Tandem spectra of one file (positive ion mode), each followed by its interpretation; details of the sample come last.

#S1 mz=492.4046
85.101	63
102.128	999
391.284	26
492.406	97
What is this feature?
[M+H]+ of C30H53NO4; best candidate, uncertain: CCCCCCNC(=O)CCC(C)C1CCC2C3C(O)CC4CC(O)CCC4(C)C3CC(O)C12C. RT = 8.7 min Collision energy 21.
Chance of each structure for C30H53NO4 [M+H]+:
CCCCCCNC(=O)CCC(C)C1CCC2C3C(O)CC4CC(O)CCC4(C)C3CC(O)C12C (0.51)
CCCCCCNC(=O)CCC(C)C1CCC2C3C(O)C(O)C4CC(O)CCC4(C)C3CCC12C (in silico) (0.04)
other (0.45)
Peak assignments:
85.101: C6H13+
102.128: C6H16N+
492.406: precursor

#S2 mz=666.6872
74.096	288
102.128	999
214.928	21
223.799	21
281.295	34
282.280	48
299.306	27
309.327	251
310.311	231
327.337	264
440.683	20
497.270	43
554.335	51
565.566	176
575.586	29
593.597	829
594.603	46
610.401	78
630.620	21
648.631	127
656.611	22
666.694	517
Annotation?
Formula candidates: C42H88N3O2+ (71% of fragment height). RT = 8.7 min Collision energy 21.

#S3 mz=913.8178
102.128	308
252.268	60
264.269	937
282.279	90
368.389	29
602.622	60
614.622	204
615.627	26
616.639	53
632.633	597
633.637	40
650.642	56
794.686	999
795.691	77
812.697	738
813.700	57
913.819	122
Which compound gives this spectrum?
Best ion formula, uncertain: C54H109N2O8+. RT = 8.6 min Collision energy 21.
Peak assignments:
102.128: C6H16N+
252.268: C17H34N+
264.269: C18H34N+
282.279: C18H36NO+
602.622: C41H80NO+
616.639: C42H82NO+
632.633: C42H82NO2+
812.697: C48H94NO8+
913.819: precursor

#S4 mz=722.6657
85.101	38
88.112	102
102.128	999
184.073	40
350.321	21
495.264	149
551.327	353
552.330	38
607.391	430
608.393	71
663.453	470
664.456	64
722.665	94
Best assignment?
No confident match or formula. RT = 8.7 min Collision energy 21.

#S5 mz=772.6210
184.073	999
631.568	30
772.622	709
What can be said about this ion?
Likely formula C44H86NO7P ([M+H]+, ion C44H87NO7P+). Likely class: Glycerophospholipids. RT = 8.6 min Collision energy 21.
Peak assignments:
184.073: C5H15NO4P+
772.622: precursor

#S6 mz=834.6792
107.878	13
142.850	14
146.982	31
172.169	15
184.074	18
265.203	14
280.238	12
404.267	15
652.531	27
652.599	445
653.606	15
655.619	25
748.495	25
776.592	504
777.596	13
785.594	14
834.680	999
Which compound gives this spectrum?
Composition C48H93NNaO8+; not identified further. Another ion of the same compound would help confirm this. RT = 8.6 min Collision energy 21.

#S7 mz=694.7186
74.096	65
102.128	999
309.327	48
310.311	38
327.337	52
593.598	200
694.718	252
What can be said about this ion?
Formula candidates: C44H92N3O2+ (100% of fragment height). If C44H92N3O2+: main product ions: 593.598 C38H77N2O2+, 327.337 C20H43N2O+, 309.327 C20H41N2+, 102.128 C6H16N+, 74.096 C4H12N+. RT = 8.7 min Collision energy 21.

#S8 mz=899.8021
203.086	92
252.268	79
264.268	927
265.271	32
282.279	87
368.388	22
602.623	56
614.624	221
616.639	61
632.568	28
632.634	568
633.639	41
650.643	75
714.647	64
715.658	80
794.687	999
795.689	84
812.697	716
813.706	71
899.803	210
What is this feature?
Best ion formula, uncertain: C53H107N2O8+. RT = 8.6 min Collision energy 21.
Peak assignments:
203.086: C16H11+
252.268: C17H34N+
264.268: C18H34N+
282.279: C18H36NO+
602.623: C41H80NO+
616.639: C42H82NO+
632.634: C42H82NO2+
650.643: C42H84NO3+
715.658: C42H87N2O6+
812.697: C48H94NO8+
899.803: precursor

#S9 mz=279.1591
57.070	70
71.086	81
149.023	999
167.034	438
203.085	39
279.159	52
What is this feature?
[M+H]+ of C16H22O4; best candidate, uncertain: MEHP, CCCCC(CC)COC(=O)c1ccccc1C(=O)O. Likely class: Benzene and substituted derivatives. RT = 8.7 min Collision energy 21.
Chance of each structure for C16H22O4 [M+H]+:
MEHP, CCCCC(CC)COC(=O)c1ccccc1C(=O)O (0.67)
Octyl hydrogen phthalate, CCCCCCCCOC(=O)c1ccccc1C(=O)O (0.04)
other (0.29)
Peak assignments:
57.070: C4H9+
71.086: C5H11+
149.023: C8H5O3+
167.034: C8H7O4+
279.159: precursor

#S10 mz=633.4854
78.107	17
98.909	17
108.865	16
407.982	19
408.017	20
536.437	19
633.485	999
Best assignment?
Composition C37H70KO5+; not identified further. Another ion of the same compound would help confirm this. RT = 8.6 min Collision energy 21.

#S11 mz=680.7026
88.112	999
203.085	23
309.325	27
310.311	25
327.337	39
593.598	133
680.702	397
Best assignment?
Formula candidates: C43H90N3O2+ (92% of fragment height). If C43H90N3O2+: fragment formulas: 593.598 C38H77N2O2+, 88.112 C5H14N+. RT = 8.7 min Collision energy 21.

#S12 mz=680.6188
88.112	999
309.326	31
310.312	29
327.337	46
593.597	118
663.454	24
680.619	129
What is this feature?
Best ion formula, uncertain: C42H82NO5+. The call may need more than this one scan. RT = 8.7 min Collision energy 21.

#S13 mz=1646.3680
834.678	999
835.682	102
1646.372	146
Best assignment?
Composition C96H186N2NaO16+; not identified further. Another ion of the same compound would help confirm this. Much of the strong signal is not assigned to this ion. RT = 8.7 min Collision energy 21.

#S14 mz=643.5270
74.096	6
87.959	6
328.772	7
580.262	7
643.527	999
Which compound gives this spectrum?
Composition C39H72NaO5+; not identified further. Another ion of the same compound would help confirm this. RT = 8.7 min Collision energy 21.

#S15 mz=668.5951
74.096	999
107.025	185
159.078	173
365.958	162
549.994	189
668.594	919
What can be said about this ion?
Likely the lipid Cer 42:3;O2 (C42H79NO3, [M+Na]+). Another ion of the same compound would help confirm this. RT = 8.6 min Collision energy 21.
Peak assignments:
74.096: C4H12N+
159.078: C9H12NaO+
668.594: precursor

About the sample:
Source: Homo sapiens; human cytomegalovirus
Mass spectrometer: Thermo Orbitrap Exploris 240
This injection: treatment: HCMV infection with vehicle (water); method: positive mode, reversed phase C18; strain: primary human foreskin fibroblasts (HFF); material: cultured primary fibroblast cells; time: 72 hours post infection; dna synthesis inhibtor: H20 Time
Data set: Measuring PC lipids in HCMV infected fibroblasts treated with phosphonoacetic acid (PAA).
